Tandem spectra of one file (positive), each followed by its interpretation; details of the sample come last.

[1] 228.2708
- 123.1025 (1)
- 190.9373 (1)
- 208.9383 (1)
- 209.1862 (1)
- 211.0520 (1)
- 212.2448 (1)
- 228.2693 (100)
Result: Tentative composition C15H34N+. This scan alone may not settle the call. RT 5.0 min.

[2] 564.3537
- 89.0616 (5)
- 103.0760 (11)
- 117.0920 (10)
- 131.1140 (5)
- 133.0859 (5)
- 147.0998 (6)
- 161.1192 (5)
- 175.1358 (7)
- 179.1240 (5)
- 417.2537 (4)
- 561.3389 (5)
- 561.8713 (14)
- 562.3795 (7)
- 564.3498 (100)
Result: Fragments with one fitting formula: 89.0616 C4H9O2+. Often a marker: 89.0616 (polyethylene glycol unit); isomers are possible. RT 5.3 min.

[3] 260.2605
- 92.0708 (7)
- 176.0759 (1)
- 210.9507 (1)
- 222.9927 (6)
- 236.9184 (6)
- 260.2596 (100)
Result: Tentative composition C15H34NO2+. RT 5.0 min.

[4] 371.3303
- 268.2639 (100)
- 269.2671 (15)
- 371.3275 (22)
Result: Tentative composition C21H43N2O3+. RT 5.3 min.
Annotated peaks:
371.3275: C21H43N2O3+ precursor
268.2639: C17H34NO+

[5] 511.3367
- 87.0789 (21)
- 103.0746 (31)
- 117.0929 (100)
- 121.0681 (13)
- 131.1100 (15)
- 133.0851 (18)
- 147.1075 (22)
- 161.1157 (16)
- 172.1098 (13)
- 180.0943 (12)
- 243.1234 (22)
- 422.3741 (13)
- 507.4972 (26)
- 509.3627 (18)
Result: Fragments with one fitting formula: 117.0929 C6H13O2+. RT 5.1 min.

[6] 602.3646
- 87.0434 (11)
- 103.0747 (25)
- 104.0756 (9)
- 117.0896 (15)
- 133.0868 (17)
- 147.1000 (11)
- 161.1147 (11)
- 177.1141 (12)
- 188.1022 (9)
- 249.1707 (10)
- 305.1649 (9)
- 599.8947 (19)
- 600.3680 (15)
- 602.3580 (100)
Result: Fragments with one fitting formula: 87.0434 C4H7O2+. RT 4.5 min.

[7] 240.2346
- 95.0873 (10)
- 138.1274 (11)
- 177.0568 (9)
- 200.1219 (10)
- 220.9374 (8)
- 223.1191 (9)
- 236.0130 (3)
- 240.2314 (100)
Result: Ion formula C15H30NO+; adduct and structure open. May be an in-source fragment. RT 4.7 min.

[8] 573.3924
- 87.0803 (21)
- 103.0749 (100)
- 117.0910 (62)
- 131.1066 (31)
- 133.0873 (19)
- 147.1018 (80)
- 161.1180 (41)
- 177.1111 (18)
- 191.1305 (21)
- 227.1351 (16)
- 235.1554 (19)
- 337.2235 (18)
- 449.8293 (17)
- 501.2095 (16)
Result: Unknown. RT 5.3 min.

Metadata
Source: Homo sapiens
Acquired on: maXis
Sample: clinical group: healthy; extract: ethanol-water 1:1; material: facial skin swab; method: C18 reverse phase, ESI positive, maXis
Study: Shiseido skin samples
Keywords: skin, beauty products
MassIVE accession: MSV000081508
